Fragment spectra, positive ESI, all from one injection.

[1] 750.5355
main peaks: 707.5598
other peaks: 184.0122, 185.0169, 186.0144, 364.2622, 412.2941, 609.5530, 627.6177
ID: Composition C41H78NNaO7P+; not identified further. This scan alone may not settle the call. Much of the strong signal is not assigned to this ion. Retention 58.1 min.

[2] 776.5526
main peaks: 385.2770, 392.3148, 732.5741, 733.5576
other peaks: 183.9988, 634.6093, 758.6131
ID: Best ion formula, uncertain: C45H79NO7P+. This scan alone may not settle the call. Retention 58.2 min.

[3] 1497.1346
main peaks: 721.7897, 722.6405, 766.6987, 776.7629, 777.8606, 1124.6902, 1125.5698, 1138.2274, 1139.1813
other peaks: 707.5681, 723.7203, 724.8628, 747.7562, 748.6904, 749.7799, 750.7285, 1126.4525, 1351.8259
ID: Best ion formula, uncertain: C82H164NO17P2+. This scan alone may not settle the call. Much of the strong signal is not assigned to this ion. Retention 57.6 min.

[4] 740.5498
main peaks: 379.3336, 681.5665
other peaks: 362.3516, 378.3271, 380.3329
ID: Composition C40H80NNaO7P+; not identified further. This scan alone may not settle the call. Retention 57.0 min.

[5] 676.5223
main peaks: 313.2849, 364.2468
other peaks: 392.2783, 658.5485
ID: A weak lead: PE O-32:1, C37H74NO7P, [M+H]+. This scan alone may not settle the call. Estimated probability 0.67. Retention 57.5 min.
Peak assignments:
  m/z 364.2468 C21H34NO4+

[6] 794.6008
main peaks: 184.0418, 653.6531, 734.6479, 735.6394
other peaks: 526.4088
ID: Best ion formula, uncertain: C46H85NO7P+. This scan alone may not settle the call. Retention 57.8 min.

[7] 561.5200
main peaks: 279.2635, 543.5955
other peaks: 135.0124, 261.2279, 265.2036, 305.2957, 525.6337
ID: Best ion formula, uncertain: C37H69O3+. This scan alone may not settle the call. Much of the strong signal is not assigned to this ion. Retention 57.8 min.

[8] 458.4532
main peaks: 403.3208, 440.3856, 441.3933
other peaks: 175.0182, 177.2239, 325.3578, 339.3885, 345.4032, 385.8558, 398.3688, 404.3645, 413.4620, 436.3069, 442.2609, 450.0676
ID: Best ion formula, uncertain: C28H60NO3+. This scan alone may not settle the call. Much of the strong signal is not assigned to this ion. Retention 58.3 min.

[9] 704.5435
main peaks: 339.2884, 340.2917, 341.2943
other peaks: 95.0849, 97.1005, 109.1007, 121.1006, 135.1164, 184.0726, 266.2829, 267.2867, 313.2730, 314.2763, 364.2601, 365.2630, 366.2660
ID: Best ion formula, uncertain: C39H77NO7P+. What was isolated is the M+2 isotope of that ion. Retention 57.8 min.

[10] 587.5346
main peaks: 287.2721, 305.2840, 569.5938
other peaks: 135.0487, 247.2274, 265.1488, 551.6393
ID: Best ion formula, uncertain: C39H71O3+. This scan alone may not settle the call. Estimated probability 0.69. Retention 58.2 min.
Peak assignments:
  m/z 287.2721 C21H35+
  m/z 305.2840 C21H37O+

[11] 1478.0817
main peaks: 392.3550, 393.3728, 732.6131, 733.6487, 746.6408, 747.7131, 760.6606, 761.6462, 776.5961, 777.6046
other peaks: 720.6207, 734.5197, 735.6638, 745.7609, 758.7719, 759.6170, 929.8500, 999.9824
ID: Best ion formula, uncertain: C82H156N2NaO14P2+. This ion alone may not settle the call. Much of the strong signal is not assigned to this ion. Retention 57.8 min.

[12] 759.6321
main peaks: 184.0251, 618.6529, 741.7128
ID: Best ion formula, uncertain: C43H88N2O6P+. This scan alone may not settle the call. Retention 58.0 min.

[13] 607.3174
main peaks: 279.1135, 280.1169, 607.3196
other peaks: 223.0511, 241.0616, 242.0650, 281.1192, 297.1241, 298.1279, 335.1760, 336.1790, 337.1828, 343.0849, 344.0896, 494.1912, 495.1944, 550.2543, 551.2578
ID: Best ion formula, uncertain: C33H51O6P2+. What was isolated is the M+2 isotope of that ion. Retention 58.1 min.

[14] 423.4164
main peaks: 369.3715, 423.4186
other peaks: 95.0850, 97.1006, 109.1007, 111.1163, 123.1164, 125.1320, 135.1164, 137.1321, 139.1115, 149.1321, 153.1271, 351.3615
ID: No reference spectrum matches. Formula candidates: C28H55O2+ (score 0.90, explains 100%). Top candidate: [M+H]+ of C28H54O2. Assuming C28H55O2+: main product ions: 369.3715 C24H49O2+, 351.3615 C24H47O+, 153.1271 C10H17O+, 149.1321 C11H17+, 139.1115 C9H15O+, 137.1321 C10H17+, 135.1164 C10H15+, 125.1320 C9H17+, 123.1164 C9H15+, 111.1163 C8H15+, 109.1007 C8H13+, 97.1006 C7H13+, 95.0850 C7H11+. Retention 58.1 min.

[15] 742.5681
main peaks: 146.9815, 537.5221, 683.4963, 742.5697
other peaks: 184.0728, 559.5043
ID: Likely formula C40H82NO7P ([M+Na]+, ion C40H82NNaO7P+). Likely class: Glycerophospholipids. Estimated probability 0.95. Retention 57.3 min.
Peak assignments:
  m/z 146.9815 C2H5NaO4P+
  m/z 537.5221 C35H69O3+
  m/z 559.5043 C35H68NaO3+
  m/z 683.4963 C37H73NaO7P+ (loss of C3H9N)
  m/z 742.5697 C40H82NNaO7P+ precursor

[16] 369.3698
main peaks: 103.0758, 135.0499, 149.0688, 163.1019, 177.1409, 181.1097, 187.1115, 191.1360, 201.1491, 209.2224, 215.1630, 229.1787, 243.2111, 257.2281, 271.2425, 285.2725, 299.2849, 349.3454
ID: Best ion formula, uncertain: C24H49O2+. This scan alone may not settle the call. Much of the strong signal is not assigned to this ion. Retention 58.2 min.

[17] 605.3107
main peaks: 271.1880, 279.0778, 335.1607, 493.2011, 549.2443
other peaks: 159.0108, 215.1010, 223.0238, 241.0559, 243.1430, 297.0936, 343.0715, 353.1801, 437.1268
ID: Composition C33H51O6P2+; not identified further. This scan alone may not settle the call. Retention 58.0 min.

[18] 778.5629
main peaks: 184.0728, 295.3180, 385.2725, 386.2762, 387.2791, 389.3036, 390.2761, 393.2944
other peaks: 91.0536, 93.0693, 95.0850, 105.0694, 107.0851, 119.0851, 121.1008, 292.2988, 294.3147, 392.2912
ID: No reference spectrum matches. No formula scored well. Fragments with one fitting formula: 121.1008 C9H13+, 119.0851 C9H11+, 107.0851 C8H11+, 105.0694 C8H9+, 95.0850 C7H11+, 93.0693 C7H9+, 91.0536 C7H7+. Retention 57.7 min.

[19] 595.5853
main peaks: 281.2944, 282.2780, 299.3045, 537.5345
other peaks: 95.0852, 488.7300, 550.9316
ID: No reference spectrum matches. Formula candidates: C36H75N4O2+ (score 0.35, explains 85%). Fragments with one fitting formula: 95.0852 C7H11+. Retention 57.5 min.

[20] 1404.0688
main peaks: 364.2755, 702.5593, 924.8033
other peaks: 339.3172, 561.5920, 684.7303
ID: Composition C78H153N2O14P2+; not identified further. This ion alone may not settle the call. Much of the strong signal is not assigned to this ion. Retention 57.8 min.

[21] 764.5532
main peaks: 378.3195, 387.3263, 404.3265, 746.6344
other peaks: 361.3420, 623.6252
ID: Composition C44H79NO7P+; not identified further. This scan alone may not settle the call. Retention 57.2 min.

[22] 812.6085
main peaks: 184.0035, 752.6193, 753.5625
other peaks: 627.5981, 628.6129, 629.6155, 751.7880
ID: Composition C46H87NO8P+; not identified further. Retention 58.4 min.

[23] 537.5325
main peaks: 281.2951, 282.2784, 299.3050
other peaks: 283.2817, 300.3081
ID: Tentatively N-[2-(hexadecanoylamino)ethyl]hexadecanamide, CCCCCCCCCCCCCCCC(=O)NCCNC(=O)CCCCCCCCCCCCCCC or a related isomer (C34H68N2O2, [M+H]+). Likely class: Fatty Acyls. Estimated probability 0.68. Retention 57.4 min.
Structure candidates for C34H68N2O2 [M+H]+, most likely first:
  N-[2-(hexadecanoylamino)ethyl]hexadecanamide, CCCCCCCCCCCCCCCC(=O)NCCNC(=O)CCCCCCCCCCCCCCC (68%)
  none of these (32%)
Peak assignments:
  m/z 281.2951 C18H37N2+
  m/z 282.2784 C18H36NO+
  m/z 299.3050 C18H39N2O+

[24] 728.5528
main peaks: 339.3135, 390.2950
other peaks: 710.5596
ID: Best ion formula, uncertain: C41H79NO7P+. This scan alone may not settle the call. Retention 58.0 min.

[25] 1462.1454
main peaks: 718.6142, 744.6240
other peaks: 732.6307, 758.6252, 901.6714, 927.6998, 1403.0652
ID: Composition C80H164N2NaO14P2+; not identified further. This ion alone may not settle the call. Much of the strong signal is not assigned to this ion. Retention 57.3 min.

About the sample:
Organism: Homo sapiens
Acquired on: LTQ Orbitrap Velos
Run details: method: lipidomics, positive mode; material: Calu-3 2B4 cells; treatment: MERS-CoV expressing RFP infection; time: 3 hours
Data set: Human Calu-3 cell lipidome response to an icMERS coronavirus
